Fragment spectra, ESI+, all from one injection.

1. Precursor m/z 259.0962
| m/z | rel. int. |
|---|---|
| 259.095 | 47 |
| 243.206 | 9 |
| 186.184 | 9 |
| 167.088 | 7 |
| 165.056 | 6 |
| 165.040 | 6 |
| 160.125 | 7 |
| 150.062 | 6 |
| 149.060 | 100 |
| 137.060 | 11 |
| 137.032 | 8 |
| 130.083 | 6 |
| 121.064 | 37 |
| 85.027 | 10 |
Ion C15H15O4+, likely [M+H]+ of C15H14O4; structure open. This scan alone may not settle the call. It comes off at 4.4 min.
Assigned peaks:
- 121.064 C8H9O+ loss of C7H6O3
- 137.060 C8H9O2+ loss of C7H6O2
- 149.060 C9H9O2+ loss of C6H6O2
- 259.095 C15H15O4+ (precursor)
Candidates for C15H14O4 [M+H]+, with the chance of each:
- Davidigenin, O=C(CCc1ccc(O)cc1)c1ccc(O)cc1O, p=0.15
- not listed, p=0.85

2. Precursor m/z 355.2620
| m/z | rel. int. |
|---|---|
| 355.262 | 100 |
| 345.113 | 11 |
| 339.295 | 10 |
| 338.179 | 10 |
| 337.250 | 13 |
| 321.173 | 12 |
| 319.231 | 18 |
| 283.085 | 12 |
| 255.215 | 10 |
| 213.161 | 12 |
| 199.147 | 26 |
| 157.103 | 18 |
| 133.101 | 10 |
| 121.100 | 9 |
Ion formula probably C24H35O2+. May be an in-source fragment. It comes off at 4.7 min.

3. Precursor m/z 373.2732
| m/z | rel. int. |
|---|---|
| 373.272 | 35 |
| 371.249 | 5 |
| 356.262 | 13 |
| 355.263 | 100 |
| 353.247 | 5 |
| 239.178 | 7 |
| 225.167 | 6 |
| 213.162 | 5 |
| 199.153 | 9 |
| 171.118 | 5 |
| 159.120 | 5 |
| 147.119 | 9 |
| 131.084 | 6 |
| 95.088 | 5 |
Ion C24H37O3+, likely [M+H]+ of C24H36O3; structure open. Class: Steroids and steroid derivatives. It comes off at 4.4 min.
Assigned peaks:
- 239.178 C18H23+ loss of C6H14O3
- 355.263 C24H35O2+ loss of H2O
- 373.272 C24H37O3+ (precursor)

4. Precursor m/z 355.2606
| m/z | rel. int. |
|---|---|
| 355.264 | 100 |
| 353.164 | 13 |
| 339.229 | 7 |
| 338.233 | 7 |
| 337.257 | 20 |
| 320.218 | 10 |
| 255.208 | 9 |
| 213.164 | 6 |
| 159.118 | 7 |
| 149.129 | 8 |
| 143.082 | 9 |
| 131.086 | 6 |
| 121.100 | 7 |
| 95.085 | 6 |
Composition C24H35O2+; not identified further. May be an in-source fragment. It comes off at 4.7 min.

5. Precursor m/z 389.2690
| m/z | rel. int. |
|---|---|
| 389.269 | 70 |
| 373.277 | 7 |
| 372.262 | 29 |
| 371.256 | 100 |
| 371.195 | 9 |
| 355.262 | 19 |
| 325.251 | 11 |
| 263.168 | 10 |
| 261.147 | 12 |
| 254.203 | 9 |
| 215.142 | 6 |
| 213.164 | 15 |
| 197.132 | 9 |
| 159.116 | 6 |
Ion C24H37O4+, likely [M+H]+ of C24H36O4; structure open. Class: Steroids and steroid derivatives. It comes off at 4.3 min.
Assigned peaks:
- 159.116 C12H15+
- 197.132 C15H17+ loss of C9H20O4
- 213.164 C16H21+ loss of C8H16O4
- 215.142 C15H19O+ loss of C9H18O3
- 261.147 C16H21O3+ loss of C8H16O
- 325.251 C23H33O+ loss of CH2O2 + H2O
- 371.256 C24H35O3+ loss of H2O
- 389.269 C24H37O4+ (precursor)
Candidates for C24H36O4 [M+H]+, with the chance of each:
- 3,12-Diketocholanic acid, CC(CCC(=O)O)C1CCC2C3CCC4CC(=O)CCC4(C)C3CC(=O)C12C, p=0.24
- 3alpha-Hydroxy-12-oxo-5beta-chol-8-en-24-oic Acid, CC(CCC(=O)O)C1CCC2C3=C(CC(=O)C21C)C1(C)CCC(O)CC1CC3, p=0.03
- 3,11-Dioxo-5beta-cholan-24-oic Acid, CC(CCC(=O)O)C1CCC2C3CCC4CC(=O)CCC4(C)C3C(=O)CC12C, p=0.03
- not listed, p=0.70

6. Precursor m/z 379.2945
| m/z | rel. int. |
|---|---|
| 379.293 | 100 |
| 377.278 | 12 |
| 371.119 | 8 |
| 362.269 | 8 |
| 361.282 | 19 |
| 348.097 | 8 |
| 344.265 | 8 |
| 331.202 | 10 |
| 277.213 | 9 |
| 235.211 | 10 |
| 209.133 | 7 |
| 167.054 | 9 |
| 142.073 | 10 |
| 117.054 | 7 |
Ion formula probably C22H39N2O3+. It comes off at 4.6 min.

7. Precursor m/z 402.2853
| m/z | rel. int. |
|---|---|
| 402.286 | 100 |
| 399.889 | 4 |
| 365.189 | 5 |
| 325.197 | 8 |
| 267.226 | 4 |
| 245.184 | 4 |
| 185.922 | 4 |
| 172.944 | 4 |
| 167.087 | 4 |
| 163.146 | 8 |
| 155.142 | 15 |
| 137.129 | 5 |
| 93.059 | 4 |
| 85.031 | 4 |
Unassigned. It comes off at 4.3 min.

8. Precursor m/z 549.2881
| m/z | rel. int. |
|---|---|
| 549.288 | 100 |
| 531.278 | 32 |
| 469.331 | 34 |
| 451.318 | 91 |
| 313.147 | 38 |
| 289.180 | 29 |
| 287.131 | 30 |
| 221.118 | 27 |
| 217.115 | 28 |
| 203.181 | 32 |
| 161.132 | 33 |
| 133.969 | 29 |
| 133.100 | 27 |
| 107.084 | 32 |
Ion formula probably C30H45O7S+. This ion alone may not settle the call. It comes off at 4.6 min.

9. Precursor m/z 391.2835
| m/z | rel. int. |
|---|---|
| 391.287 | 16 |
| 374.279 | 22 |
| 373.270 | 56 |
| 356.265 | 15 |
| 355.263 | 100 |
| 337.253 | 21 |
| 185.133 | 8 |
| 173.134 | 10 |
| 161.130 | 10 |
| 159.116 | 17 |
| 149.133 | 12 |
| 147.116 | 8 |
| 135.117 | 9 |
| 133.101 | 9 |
Tentatively cholic acid, CC(CCC(=O)O)C1CCC2C3C(O)CC4CC(O)CCC4(C)C3CC(O)C12C or a related isomer (C24H40O5, [M+H-H2O]+). Class: Steroids and steroid derivatives. It comes off at 4.7 min.
Assigned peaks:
- 133.101 C10H13+
- 135.117 C10H15+
- 147.116 C11H15+
- 159.116 C12H15+
- 337.253 C24H33O+ loss of 3 H2O
- 355.263 C24H35O2+ loss of 2 H2O
- 374.279 C24H38O3+•
- 391.287 C24H39O4+ (precursor)
Candidates, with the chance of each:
- 3beta-Hydroxy-11-oxo-5beta-cholan-24-oic Acid, CC(CCC(=O)O)C1CCC2C3CCC4CC(O)CCC4(C)C3C(=O)CC12C as [M+H]+, p=0.06
- cholic acid, CC(CCC(=O)O)C1CCC2C3C(O)CC4CC(O)CCC4(C)C3CC(O)C12C as [M+H-H2O]+, p=0.04
- 3a,7k-chenodeoxy-cholic-acid, CC(CCC(=O)O)C1CCC2C3C(=O)CC4CC(O)CCC4(C)C3CCC12C as [M+H]+, p=0.04
- not listed, p=0.86

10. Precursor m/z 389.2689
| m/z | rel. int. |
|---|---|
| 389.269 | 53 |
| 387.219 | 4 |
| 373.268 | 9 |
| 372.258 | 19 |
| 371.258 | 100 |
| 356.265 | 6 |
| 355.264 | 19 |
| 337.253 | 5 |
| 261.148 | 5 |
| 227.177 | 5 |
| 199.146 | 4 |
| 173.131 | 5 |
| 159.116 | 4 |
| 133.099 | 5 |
Ion C24H37O4+, likely [M+H]+ of C24H36O4; structure open. It comes off at 4.3 min.
Assigned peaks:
- 173.131 C13H17+
- 261.148 C16H21O3+ loss of C8H16O
- 371.258 C24H35O3+ loss of H2O
- 389.269 C24H37O4+ (precursor)

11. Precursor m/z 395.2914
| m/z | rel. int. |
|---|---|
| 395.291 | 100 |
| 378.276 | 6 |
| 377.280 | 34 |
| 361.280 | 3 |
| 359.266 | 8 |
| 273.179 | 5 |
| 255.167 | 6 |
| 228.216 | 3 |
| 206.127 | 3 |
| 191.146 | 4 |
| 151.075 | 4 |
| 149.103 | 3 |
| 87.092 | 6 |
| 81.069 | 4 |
Ion formula probably C22H39N2O4+. This scan alone may not settle the call. It comes off at 4.6 min.
Assigned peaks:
- 81.069 C6H9+
- 87.092 C4H11N2+
- 151.075 C9H11O2+
- 273.179 C13H25N2O4+ loss of C9H14
- 377.280 C22H37N2O3+ loss of H2O
- 395.291 C22H39N2O4+ (precursor)

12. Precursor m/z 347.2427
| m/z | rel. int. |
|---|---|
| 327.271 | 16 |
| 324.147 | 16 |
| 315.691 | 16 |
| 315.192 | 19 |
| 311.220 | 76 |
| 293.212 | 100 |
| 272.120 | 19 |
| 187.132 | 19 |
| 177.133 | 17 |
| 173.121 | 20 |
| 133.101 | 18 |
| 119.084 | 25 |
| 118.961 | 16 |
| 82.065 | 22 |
Ion formula probably C18H35O6+. Some main peaks are unassigned, so the spectrum may be mixed. It comes off at 4.3 min.

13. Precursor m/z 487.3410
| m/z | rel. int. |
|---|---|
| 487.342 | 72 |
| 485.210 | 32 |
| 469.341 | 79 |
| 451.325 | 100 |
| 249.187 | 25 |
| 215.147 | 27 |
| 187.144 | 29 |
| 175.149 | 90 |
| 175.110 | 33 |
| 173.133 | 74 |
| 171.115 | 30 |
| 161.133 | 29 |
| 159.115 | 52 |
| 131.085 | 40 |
Composition C30H47O5+; not identified further. It comes off at 4.6 min.

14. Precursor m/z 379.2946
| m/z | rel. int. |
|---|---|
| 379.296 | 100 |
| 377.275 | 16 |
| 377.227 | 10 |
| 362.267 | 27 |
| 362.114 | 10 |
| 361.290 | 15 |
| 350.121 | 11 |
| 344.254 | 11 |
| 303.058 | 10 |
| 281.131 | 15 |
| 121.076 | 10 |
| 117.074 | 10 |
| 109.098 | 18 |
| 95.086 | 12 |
Ion formula probably C22H39N2O3+. It comes off at 4.6 min.

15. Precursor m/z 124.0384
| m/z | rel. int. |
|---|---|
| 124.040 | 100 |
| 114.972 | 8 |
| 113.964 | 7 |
Ion formula probably C6H6NO2+. This scan alone may not settle the call. It comes off at 4.3 min.

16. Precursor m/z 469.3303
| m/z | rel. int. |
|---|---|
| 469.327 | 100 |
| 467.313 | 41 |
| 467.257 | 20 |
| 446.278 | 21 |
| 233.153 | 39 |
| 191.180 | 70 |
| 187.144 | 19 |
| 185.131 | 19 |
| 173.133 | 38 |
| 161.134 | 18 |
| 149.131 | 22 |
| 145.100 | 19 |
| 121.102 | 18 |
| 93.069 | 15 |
Composition C30H45O4+; not identified further. It comes off at 4.7 min.

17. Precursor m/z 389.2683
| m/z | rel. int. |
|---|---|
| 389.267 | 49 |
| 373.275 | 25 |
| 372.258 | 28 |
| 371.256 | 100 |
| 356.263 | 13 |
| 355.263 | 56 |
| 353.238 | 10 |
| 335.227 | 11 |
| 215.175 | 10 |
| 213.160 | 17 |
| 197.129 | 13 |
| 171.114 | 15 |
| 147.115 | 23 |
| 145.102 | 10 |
Composition C24H37O4+; not identified further. It comes off at 4.4 min.

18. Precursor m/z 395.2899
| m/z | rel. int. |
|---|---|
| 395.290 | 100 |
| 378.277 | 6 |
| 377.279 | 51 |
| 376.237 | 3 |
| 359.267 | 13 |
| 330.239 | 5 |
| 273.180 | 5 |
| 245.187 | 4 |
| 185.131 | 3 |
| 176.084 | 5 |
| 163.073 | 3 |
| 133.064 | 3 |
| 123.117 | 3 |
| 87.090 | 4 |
Ion C22H39N2O4+, likely [M+H]+ of C22H38N2O4; structure open. This scan alone may not settle the call. It comes off at 4.6 min.
Assigned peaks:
- 123.117 C9H15+
- 133.064 C9H9O+
- 273.180 C13H25N2O4+ loss of C9H14
- 359.267 C22H35N2O2+ loss of 2 H2O
- 377.279 C22H37N2O3+ loss of H2O
- 395.290 C22H39N2O4+ (precursor)

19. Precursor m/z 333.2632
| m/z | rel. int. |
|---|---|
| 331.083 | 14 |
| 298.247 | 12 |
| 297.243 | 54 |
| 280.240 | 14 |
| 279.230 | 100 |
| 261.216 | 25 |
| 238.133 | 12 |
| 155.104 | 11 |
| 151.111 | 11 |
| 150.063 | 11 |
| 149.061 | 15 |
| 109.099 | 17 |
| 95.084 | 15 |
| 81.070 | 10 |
Ion C18H37O5+, likely [M+H]+ of C18H36O5; structure open. It comes off at 4.4 min.
Assigned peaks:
- 81.070 C6H9+
- 95.084 C7H11+
- 151.111 C10H15O+ loss of C8H22O4
- 279.230 C18H31O2+ loss of 3 H2O
- 297.243 C18H33O3+ loss of 2 H2O

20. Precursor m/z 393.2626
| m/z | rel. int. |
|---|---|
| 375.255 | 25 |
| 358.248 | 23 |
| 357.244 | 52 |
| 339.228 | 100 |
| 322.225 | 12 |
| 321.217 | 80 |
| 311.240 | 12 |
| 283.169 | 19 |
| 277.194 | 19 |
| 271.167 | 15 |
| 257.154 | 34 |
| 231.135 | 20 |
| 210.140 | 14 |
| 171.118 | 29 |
Composition C23H37O5+; not identified further. This scan alone may not settle the call. It comes off at 4.3 min.

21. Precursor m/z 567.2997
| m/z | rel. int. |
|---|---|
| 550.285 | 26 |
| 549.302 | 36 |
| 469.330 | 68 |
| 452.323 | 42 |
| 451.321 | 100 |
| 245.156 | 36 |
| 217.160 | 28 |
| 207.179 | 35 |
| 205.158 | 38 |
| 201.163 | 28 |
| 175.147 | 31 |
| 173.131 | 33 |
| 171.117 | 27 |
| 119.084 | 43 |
Ion formula probably C30H47O8S+. This scan alone may not settle the call. It comes off at 4.6 min.

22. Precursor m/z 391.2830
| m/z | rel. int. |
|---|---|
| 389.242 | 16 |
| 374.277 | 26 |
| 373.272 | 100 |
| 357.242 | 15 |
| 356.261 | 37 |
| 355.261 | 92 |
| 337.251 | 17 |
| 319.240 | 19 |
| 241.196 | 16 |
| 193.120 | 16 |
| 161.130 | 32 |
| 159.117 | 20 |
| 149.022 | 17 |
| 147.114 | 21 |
Composition C24H39O4+; not identified further. It comes off at 4.7 min.

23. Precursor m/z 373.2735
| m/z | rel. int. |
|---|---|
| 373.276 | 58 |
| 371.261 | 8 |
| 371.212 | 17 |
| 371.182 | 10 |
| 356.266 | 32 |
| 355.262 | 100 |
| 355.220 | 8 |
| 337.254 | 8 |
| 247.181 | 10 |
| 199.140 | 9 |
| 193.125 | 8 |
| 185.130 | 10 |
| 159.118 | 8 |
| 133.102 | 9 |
Losses from the precursor: H2O to 355.262. Small ions: 133.102 C10H13+. It comes off at 4.5 min.

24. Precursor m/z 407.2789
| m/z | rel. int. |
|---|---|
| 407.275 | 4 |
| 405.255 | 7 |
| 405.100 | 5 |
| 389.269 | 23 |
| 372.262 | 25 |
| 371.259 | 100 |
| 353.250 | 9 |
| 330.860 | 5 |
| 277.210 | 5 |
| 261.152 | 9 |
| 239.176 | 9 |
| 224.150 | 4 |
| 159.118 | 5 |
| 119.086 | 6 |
Ion C24H39O5+, likely [M+H]+ of C24H38O5; structure open. It comes off at 4.3 min.

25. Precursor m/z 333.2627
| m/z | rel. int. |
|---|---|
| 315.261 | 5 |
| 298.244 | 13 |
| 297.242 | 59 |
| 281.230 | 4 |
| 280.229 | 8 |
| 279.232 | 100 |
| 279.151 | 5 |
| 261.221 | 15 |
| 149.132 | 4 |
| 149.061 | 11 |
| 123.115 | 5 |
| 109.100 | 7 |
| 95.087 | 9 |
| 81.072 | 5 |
Ion C18H37O5+, likely [M+H]+ of C18H36O5; structure open. This scan alone may not settle the call. It comes off at 4.5 min.
Assigned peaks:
- 109.100 C8H13+
- 261.221 C18H29O+ loss of H8O4
- 279.232 C18H31O2+ loss of 3 H2O
- 297.242 C18H33O3+ loss of 2 H2O

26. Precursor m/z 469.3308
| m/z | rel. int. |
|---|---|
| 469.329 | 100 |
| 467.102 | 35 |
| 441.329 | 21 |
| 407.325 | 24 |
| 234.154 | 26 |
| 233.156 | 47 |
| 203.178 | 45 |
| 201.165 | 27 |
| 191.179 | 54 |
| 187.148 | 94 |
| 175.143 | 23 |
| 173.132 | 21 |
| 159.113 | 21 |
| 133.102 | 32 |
Composition C30H45O4+; not identified further. It comes off at 4.7 min.

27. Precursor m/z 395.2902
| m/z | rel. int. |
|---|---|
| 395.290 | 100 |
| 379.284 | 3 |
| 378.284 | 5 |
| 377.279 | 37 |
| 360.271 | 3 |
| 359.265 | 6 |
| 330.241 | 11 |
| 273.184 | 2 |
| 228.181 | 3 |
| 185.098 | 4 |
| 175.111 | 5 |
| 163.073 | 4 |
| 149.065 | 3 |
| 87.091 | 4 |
Ion C22H39N2O4+, likely [M+H]+ of C22H38N2O4; structure open. This scan alone may not settle the call. It comes off at 4.6 min.
Assigned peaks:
- 87.091 C4H11N2+
- 175.111 C12H15O+
- 330.241 C21H32NO2+ loss of CH7NO2
- 377.279 C22H37N2O3+ loss of H2O
- 395.290 C22H39N2O4+ (precursor)

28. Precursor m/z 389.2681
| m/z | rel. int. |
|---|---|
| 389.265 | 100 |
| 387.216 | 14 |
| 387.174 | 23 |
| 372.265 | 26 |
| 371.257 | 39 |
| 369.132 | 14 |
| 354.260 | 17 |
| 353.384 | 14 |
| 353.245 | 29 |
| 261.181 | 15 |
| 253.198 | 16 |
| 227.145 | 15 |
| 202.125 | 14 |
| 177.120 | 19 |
Ranked ion formulas (unconfirmed): C24H37O4+ 0.63. If C24H37O4+: peaks explained: 371.257 C24H35O3+, 353.245 C24H33O2+. Losses from the precursor: H2O to 371.257, 2 H2O to 353.245. It comes off at 4.4 min.

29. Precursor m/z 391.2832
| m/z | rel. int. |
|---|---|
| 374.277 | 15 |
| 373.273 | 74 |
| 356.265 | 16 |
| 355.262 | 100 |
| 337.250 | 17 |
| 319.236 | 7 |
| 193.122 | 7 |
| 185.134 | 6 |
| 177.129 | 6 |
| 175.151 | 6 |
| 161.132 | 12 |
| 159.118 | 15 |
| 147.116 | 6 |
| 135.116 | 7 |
Composition C24H39O4+; not identified further. This scan alone may not settle the call. It comes off at 4.7 min.
Assigned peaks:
- 135.116 C10H15+
- 147.116 C11H15+
- 161.132 C12H17+
- 193.122 C12H17O2+ loss of C12H22O2
- 355.262 C24H35O2+ loss of 2 H2O
- 373.273 C24H37O3+ loss of H2O

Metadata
Organism: Mus musculus
Mass spectrometer: Bruker impact HD (Q-TOF)
Preparation in this study: Untargeted LC-MS/MS on a Bruker impact HD Q-TOF of extracts from maternal and fetal tissues, serum, urine, feces and cecal content.
Time: embryonic day 17.5
Material: feces
Project: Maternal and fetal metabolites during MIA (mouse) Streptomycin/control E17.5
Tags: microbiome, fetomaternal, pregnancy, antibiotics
